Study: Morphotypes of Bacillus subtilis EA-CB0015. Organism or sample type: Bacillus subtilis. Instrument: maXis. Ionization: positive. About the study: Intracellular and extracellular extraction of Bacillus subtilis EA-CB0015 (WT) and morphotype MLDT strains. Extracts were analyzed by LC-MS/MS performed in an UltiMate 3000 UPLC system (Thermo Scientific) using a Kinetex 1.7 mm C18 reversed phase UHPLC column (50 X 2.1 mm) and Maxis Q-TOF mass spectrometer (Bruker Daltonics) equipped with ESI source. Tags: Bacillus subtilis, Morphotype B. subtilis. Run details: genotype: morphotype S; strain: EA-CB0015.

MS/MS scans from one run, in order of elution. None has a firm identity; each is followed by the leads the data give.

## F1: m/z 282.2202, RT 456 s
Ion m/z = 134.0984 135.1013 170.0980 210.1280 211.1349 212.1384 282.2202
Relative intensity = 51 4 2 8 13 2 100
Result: Ion formula C20H28N+; adduct and structure open. This scan alone may not settle the call.

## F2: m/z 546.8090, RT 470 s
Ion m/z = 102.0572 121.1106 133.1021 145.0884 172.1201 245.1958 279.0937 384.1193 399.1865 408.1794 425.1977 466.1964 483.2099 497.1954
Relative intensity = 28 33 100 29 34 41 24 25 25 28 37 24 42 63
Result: Small ions: 133.1021 C10H13+.

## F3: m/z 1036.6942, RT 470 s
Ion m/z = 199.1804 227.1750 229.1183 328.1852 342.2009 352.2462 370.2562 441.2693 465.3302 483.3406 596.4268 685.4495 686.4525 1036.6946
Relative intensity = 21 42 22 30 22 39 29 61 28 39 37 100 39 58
ann = [C11H23N2O+] [C12H23N2O2+] - - - - - - - - - - - [C53H94N7O13+ precursor]
Result: C53H94N7O13+; most likely C53H93N7O13 as [M+H]+. No structure assigned.
Candidates for C53H93N7O13 [M+H]+, with the chance of each: Surfactin C, CC(C)CCCCCCCCCC1CC(O)=NC(CCC(=O)O)C(O)=NC(CC(C)C)C(O)=NC(CC(C)C)C(O)=NC(C(C)C)C(O)=NC(CC(=O)O)C(O)=NC(CC(C)C)C(O)=NC(CC(C)C)C(=O)O1 (11%); CCCCCCCCCCCCC1CC(=O)NC(CCC(=O)O)C(=O)NC(CC(C)C)C(=O)NC(CC(C)C)C(=O)NC(C(C)C)C(=O)NC(CC(=O)O)C(=O)NC(CC(C)C)C(=O)NC(CC(C)C)C(=O)O1 (11%); CCC(C)CCCCCCCCC1CC(O)=NC(CCC(=O)O)C(O)=NC(CC(C)C)C(O)=NC(CC(C)C)C(O)=NC(C(C)C)C(O)=NC(CC(=O)O)C(O)=NC(CC(C)C)C(O)=NC(CC(C)C)C(=O)O1 (6%); CC(C)CCCCCCCCCCC1OC(=O)C(CC(C)C)NC(=O)C(CC(C)C)NC(=O)C(CC(=O)O)NC(=O)C(C(C)C)NC(=O)C(CC(C)C)NC(=O)C(CC(C)C)NC(=O)C(CCC(=O)O)NC1=O (4%); other (68%)

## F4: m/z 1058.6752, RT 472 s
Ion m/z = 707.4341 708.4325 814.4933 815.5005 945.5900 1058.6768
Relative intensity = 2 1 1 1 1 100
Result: Tentatively CCCCCCCCCCCCCC1CC(=O)NC(CCC(=O)O)C(=O)NC(C(C)C)C(=O)NC(CC(C)C)C(=O)NC(C(C)C)C(=O)NC(CC(=O)O)C(=O)NC(CC(C)C)C(=O)NC(CC(C)C)C(=O)O1 or a related isomer (C53H93N7O13, [M+Na]+). Likely class: Peptidomimetics.

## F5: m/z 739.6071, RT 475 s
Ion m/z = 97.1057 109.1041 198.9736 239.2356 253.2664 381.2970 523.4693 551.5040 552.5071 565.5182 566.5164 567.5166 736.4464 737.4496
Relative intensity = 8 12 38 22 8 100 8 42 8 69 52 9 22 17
ann = - - - [C16H31O+] - [C21H42NaO4+] - - - - - [C39H67O2+] - -
Result: Tentative composition C42H84NaO8+. This scan alone may not settle the call.

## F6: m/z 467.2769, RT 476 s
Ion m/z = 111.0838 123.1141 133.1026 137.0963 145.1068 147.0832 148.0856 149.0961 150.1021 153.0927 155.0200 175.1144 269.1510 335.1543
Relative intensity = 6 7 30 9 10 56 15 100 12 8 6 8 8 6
ann = - - [C10H13+] [C9H13O+] - - - [C10H13O+] - [C9H13O2+] - - - -
Result: Tentative composition C29H39O5+. This scan alone may not settle the call.

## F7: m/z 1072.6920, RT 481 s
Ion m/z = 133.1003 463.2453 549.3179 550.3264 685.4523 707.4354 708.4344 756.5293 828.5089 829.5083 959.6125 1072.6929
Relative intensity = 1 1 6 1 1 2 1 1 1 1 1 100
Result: Tentative composition C54H95N7NaO13+.

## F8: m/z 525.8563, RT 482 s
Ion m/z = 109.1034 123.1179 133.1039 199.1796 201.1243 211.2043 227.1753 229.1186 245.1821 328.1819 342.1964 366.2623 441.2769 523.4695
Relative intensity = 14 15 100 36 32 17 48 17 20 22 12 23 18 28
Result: Small ions: 123.1179 C9H15+.

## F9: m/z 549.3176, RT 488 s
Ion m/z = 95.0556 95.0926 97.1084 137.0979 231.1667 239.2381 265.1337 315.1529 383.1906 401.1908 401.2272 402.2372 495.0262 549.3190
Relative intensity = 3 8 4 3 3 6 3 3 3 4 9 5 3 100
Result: Tentative composition C32H46NaO6+. This ion alone may not settle the call.

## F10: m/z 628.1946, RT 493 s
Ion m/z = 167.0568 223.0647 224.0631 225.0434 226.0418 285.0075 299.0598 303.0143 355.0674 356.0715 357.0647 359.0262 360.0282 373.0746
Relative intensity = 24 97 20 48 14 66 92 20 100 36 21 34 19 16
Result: Likely siloxane background ion.

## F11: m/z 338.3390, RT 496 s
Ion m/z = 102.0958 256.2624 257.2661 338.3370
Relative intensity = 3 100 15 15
ann = - [C16H34NO+ loss of C6H10] - -
Result: Tentatively N-cyclohexylhexadecanamide, CCCCCCCCCCCCCCCC(=O)NC1CCCCC1 or a related isomer (C22H43NO, [M+H]+). This scan alone may not settle the call.
Candidates for C22H43NO [M+H]+, with the chance of each: N-cyclohexylhexadecanamide, CCCCCCCCCCCCCCCC(=O)NC1CCCCC1 (67%); other (33%)

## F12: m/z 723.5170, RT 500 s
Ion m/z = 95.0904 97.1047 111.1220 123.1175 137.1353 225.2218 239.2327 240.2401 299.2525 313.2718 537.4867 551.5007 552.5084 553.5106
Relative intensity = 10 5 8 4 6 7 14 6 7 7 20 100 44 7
ann = - - - [C9H15+] - [C15H29O+] - - - [C19H37O3+] [C34H65O4+] - - -
Result: Tentative composition C38H76O10P+.

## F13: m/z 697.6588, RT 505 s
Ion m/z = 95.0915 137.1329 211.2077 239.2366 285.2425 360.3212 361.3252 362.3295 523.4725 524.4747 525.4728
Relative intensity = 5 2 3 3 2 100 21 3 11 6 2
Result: Ion formula C44H86N2NaO2+; adduct and structure open. This ion alone may not settle the call.

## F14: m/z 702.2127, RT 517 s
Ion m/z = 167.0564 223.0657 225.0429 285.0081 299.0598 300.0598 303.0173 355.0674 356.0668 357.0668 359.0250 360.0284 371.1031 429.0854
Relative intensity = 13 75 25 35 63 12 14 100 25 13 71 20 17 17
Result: Likely siloxane background ion.

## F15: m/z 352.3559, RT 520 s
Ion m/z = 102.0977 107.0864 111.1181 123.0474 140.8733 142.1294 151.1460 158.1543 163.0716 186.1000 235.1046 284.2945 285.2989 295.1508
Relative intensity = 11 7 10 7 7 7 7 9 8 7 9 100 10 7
ann = - [C8H11+] [C8H15+] - - - - [C9H20NO+] - - - [C18H38NO+ loss of C5H8] - -
Result: [M+H]+ of C23H45NO; probably amylamine-C18:1, CCCCCCCCC=CCCCCCCCC(=O)NCCCCC or a near isomer.

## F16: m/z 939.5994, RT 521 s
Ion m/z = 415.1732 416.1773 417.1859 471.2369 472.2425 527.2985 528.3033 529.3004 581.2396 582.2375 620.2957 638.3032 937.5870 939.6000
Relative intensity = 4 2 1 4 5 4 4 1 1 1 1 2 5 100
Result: Tentative composition C56H84NaO10+.
Candidates for C56H84O10 [M+Na]+, with the chance of each: CC(C)(C)c1cc(CCC(=O)OCC(CO)(COC(=O)CCc2cc(C(C)(C)C)c(O)c(C(C)(C)C)c2)COC(=O)CCc2cc(C(C)(C)C)c(O)c(C(C)(C)C)c2)cc(C(C)(C)C)c1O (38%); other (62%)

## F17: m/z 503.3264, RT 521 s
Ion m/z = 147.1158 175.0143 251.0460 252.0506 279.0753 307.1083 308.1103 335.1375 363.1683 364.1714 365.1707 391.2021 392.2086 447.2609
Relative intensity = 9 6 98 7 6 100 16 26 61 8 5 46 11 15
ann = [C11H15+] - [C12H12O4P+] - - [C16H20O4P+] - - - - - [C22H32O4P+] - -
Result: [M+H]+ of C30H47O4P; best candidate, uncertain: bis(2,4-ditert-butylphenyl) ethyl phosphate, CCOP(=O)(Oc1ccc(C(C)(C)C)cc1C(C)(C)C)Oc1ccc(C(C)(C)C)cc1C(C)(C)C. Likely class: Organic phosphoric acids and derivatives. This scan alone may not settle the call.
Candidates for C30H47O4P [M+H]+, with the chance of each: bis(2,4-ditert-butylphenyl) ethyl phosphate, CCOP(=O)(Oc1ccc(C(C)(C)C)cc1C(C)(C)C)Oc1ccc(C(C)(C)C)cc1C(C)(C)C (60%); other (40%)

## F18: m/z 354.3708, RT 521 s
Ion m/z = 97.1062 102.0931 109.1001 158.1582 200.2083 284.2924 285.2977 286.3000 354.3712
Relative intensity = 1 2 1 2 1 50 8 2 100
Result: Ion formula C23H48NO+; adduct and structure open. This scan alone may not settle the call.

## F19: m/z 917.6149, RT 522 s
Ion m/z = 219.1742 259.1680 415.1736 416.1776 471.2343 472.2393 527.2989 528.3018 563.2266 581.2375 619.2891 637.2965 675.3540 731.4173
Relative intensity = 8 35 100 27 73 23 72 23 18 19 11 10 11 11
ann = [C15H23O+ (piece *Cc1cc(C(C)(C)C)c(O)c(C(C)(C)C)c1)] [C17H23O2+] - - [C34H31O2+] - [C31H43O7+] - [C32H35O9+] [C32H37O10+] [C36H43O9+] - [C40H51O9+] [C44H59O9+]
Result: Likely CC(C)(C)c1cc(CCC(=O)OCC(CO)(COC(=O)CCc2cc(C(C)(C)C)c(O)c(C(C)(C)C)c2)COC(=O)CCc2cc(C(C)(C)C)c(O)c(C(C)(C)C)c2)cc(C(C)(C)C)c1O (C56H84O10, [M+H]+).
Candidates for C56H84O10 [M+H]+, with the chance of each: CC(C)(C)c1cc(CCC(=O)OCC(CO)(COC(=O)CCc2cc(C(C)(C)C)c(O)c(C(C)(C)C)c2)COC(=O)CCc2cc(C(C)(C)C)c(O)c(C(C)(C)C)c2)cc(C(C)(C)C)c1O (72%); other (28%)

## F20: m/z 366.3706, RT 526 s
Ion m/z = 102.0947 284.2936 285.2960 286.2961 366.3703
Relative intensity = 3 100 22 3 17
ann = - [C18H38NO+ loss of C6H10] - - [C24H48NO+ precursor]
Result: C24H48NO+; most likely C24H47NO as [M+H]+. No structure assigned. This scan alone may not settle the call.
Candidates for C24H47NO [M+H]+, with the chance of each: N-cyclohexyloctadecanamide, CCCCCCCCCCCCCCCCCC(=O)NC1CCCCC1 (23%); other (77%)

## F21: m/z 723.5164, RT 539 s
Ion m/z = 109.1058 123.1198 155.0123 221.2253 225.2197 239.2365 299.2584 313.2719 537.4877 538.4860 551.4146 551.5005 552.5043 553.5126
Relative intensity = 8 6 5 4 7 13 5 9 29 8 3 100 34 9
ann = - - - [C16H29+] - [C16H31O+] [C18H35O3+] [C19H37O3+] [C34H65O4+] - - - - -
Result: Tentative composition C38H76O10P+.

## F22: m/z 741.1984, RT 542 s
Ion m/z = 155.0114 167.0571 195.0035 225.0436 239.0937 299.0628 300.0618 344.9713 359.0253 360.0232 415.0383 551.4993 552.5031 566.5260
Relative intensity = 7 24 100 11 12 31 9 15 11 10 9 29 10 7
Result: Likely siloxane background ion. This scan alone may not settle the call.

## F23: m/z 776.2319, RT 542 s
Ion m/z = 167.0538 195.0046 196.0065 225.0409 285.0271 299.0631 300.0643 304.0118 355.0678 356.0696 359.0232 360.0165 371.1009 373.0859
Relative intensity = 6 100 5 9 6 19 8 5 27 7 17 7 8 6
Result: Likely siloxane background ion. This scan alone may not settle the call.

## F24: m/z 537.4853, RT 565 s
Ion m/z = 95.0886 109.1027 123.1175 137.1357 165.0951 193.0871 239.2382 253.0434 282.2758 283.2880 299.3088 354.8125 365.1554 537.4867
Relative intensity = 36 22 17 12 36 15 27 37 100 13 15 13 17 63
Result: Small ions: 123.1175 C9H15+, 109.1027 C8H13+.

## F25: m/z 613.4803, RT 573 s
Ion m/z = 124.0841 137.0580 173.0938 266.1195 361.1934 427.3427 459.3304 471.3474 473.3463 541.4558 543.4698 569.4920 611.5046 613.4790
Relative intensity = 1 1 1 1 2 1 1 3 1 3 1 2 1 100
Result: Precursor loses CO2 to 569.4920.

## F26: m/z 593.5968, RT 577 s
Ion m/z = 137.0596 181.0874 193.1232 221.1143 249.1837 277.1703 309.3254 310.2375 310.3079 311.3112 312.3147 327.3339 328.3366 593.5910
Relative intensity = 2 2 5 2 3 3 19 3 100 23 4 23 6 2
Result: Ion formula C38H77N2O2+; adduct and structure open. This scan alone may not settle the call.

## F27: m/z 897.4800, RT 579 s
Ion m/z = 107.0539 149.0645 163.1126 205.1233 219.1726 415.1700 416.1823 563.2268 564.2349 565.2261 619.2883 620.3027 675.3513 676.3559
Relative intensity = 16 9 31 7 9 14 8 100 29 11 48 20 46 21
ann = - - [C11H15O+] [C13H17O2+] - [C30H23O2+] - [C32H35O9+] - - [C36H43O9+] - [C40H51O9+] -
Result: Tentative composition C53H69O12+.
Candidates for C53H68O12 [M+H]+, with the chance of each: CC(C)(C)c1cc(CCC(=O)OCC(COC(=O)CCc2ccc(O)cc2)(COC(=O)CCc2ccc(O)cc2)COC(=O)CCc2cc(C(C)(C)C)c(O)c(C(C)(C)C)c2)ccc1O (in silico) (14%); other (86%)

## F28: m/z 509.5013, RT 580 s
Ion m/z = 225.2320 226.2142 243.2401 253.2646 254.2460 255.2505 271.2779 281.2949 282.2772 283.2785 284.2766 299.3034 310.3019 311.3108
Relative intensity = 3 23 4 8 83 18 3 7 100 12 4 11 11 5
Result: Ion formula C32H65N2O2+; adduct and structure open. This scan alone may not settle the call.

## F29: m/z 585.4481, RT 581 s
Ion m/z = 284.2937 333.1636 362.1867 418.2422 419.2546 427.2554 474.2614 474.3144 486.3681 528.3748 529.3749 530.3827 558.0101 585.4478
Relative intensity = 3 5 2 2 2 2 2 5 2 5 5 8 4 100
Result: Ion formula C35H62NaO5+; adduct and structure open. This ion alone may not settle the call.
